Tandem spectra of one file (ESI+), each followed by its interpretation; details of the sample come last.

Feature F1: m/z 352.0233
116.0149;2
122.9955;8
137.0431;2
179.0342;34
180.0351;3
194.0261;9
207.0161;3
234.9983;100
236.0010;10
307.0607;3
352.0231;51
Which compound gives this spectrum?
Formula candidates: C13H10N3O7S+ (83% of fragment height). Retention time: 3.2 min.

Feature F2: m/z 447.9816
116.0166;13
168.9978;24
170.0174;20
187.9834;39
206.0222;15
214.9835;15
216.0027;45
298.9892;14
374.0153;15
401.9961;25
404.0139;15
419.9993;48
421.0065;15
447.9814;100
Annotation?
Likely metal adduct ion. Retention time: 3.3 min.

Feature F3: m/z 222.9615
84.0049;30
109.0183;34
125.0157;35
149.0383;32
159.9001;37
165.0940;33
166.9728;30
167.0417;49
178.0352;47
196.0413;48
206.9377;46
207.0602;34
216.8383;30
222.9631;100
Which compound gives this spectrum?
Likely inorganic or metal-containing ion. A better scan would help confirm this. Retention time: 3.3 min.

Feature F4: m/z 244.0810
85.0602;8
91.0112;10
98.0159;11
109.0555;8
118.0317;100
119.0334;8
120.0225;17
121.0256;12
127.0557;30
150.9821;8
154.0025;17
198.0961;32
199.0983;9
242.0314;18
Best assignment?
Formula candidates: C11H18NOS2+ (33% of fragment height). Retention time: 3.5 min.

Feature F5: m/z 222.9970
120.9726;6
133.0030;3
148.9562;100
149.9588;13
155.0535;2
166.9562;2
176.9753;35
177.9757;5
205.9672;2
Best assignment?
Likely inorganic or metal-containing ion. Retention time: 3.5 min.

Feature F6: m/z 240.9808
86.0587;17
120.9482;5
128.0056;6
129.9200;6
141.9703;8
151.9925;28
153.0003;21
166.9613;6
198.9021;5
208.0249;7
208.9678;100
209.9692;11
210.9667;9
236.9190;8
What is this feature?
Likely inorganic or metal-containing ion. A better scan would help confirm this. Retention time: 3.6 min.

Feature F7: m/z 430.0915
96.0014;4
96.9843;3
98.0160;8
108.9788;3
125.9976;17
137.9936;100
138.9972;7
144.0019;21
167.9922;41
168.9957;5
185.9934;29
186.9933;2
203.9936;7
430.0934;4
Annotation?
Formula candidates: C16H20N3O9S+ (90% of fragment height). Top candidate: [M+H]+ of C16H19N3O9S. Retention time: 3.7 min.

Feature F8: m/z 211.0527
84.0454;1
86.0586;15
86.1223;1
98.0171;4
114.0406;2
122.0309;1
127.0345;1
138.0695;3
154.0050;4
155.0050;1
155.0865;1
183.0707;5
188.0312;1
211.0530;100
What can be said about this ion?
By mass alone: 86.0586 C4H8NO+, 84.0454 C4H6NO+. Retention time: 3.8 min.

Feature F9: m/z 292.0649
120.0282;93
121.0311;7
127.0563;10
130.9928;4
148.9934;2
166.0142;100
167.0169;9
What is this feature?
Formula candidates: C14H14NO4S+ (89% of fragment height). Retention time: 3.8 min.

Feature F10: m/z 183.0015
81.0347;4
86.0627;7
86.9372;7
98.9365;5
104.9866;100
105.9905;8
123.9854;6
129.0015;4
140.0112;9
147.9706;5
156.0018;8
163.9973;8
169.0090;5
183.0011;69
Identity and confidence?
Likely inorganic or metal-containing ion. A better scan would help confirm this. Retention time: 3.8 min.

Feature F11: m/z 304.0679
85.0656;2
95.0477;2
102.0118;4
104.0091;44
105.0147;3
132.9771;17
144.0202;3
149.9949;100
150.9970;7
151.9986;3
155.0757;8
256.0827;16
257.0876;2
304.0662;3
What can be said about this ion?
Formula candidates: C12H18NO4S2+ (81% of fragment height). Retention time: 4.1 min.

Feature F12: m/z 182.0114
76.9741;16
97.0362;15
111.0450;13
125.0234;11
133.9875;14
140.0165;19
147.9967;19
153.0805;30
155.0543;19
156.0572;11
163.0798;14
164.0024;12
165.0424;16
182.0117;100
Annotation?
No confident match or formula. Retention time: 4.6 min.

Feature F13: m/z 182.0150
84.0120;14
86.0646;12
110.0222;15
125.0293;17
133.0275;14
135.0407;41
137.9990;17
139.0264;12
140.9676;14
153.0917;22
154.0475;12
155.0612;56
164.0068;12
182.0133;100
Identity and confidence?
No confident match or formula. Retention time: 5.0 min.

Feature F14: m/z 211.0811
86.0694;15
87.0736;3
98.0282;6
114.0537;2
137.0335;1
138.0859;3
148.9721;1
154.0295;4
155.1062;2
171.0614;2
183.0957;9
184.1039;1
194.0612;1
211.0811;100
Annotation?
By mass alone: 86.0694 C3H8N3+. Retention time: 5.9 min.

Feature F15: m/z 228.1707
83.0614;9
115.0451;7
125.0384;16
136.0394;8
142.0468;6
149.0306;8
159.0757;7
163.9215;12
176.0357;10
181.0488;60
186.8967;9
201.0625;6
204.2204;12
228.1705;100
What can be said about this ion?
Tentative composition C11H22N3O2+. This ion alone may not settle the call. Retention time: 6.3 min.

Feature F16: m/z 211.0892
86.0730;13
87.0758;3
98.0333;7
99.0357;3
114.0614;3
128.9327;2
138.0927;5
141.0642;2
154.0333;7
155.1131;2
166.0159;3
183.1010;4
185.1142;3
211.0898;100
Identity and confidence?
By mass alone: 138.0927 C8H12NO+, 98.0333 C3H4N3O+. Retention time: 6.4 min.

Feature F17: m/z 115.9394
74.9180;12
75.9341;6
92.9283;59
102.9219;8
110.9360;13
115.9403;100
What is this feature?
Likely inorganic or metal-containing ion. Retention time: 7.2 min.

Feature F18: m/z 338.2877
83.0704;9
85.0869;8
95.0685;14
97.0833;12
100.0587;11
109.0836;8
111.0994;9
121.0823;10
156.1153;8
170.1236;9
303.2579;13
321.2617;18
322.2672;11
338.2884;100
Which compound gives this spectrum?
Losses from the precursor: NH3 to 321.2617. Retention time: 7.8 min.

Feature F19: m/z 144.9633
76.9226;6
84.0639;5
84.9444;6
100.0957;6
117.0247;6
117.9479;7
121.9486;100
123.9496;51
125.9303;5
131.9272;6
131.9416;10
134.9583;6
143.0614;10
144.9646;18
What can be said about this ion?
Likely inorganic or metal-containing ion. A better scan would help confirm this. Retention time: 8.3 min.

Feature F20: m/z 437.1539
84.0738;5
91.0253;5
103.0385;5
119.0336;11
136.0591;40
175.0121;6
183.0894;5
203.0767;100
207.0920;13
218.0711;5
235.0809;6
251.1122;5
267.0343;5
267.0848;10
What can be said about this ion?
No confident match or formula. Retention time: 8.5 min.

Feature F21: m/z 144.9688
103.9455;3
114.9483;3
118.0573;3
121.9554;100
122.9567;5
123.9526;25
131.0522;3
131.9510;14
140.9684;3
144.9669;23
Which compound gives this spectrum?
Likely inorganic or metal-containing ion. Retention time: 8.9 min.

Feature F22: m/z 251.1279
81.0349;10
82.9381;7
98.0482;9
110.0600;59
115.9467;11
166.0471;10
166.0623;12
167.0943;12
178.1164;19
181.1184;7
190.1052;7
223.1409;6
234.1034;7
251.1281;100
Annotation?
By mass alone: 81.0349 C5H5O+. Retention time: 8.9 min.

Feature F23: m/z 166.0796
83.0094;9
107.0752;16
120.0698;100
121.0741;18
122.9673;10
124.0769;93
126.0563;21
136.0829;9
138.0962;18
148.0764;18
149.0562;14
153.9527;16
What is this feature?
No annotation. Retention time: 8.9 min.

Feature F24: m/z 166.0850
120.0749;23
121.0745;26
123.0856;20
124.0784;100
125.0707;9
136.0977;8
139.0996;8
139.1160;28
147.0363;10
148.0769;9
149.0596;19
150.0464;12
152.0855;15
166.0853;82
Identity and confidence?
Tentative composition C9H12NO2+. Some main peaks are unassigned, so the spectrum may be mixed. Retention time: 9.2 min.

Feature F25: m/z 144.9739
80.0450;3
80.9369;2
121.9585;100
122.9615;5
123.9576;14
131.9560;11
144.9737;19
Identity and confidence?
Likely inorganic or metal-containing ion. Retention time: 9.4 min.

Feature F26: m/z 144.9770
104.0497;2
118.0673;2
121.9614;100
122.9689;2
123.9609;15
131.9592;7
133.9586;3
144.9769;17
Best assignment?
Likely inorganic or metal-containing ion. Retention time: 9.7 min.

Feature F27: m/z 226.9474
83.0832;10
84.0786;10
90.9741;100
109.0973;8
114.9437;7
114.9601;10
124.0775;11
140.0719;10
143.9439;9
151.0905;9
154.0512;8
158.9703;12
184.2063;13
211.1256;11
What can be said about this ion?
Likely inorganic or metal-containing ion. A better scan would help confirm this. Retention time: 9.9 min.

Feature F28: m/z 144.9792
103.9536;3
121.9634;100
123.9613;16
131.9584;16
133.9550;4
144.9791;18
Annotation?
Likely inorganic or metal-containing ion. A better scan would help confirm this. Retention time: 9.9 min.

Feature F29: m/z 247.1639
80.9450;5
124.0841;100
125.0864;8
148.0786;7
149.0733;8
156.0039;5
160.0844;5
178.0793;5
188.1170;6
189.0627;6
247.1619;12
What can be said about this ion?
Tentative composition C12H19N6+. A better scan would help confirm this. Some main peaks are unassigned, so the spectrum may be mixed. Retention time: 10.0 min.

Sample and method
Species named by the depositors: Escherichia coli
Mass spectrometer: maXis 4G
Extract: solid-phase extraction, methanol eluate
Medium: tryptic soy broth
Material: culture supernatant
Project: AMG Bloom Attack
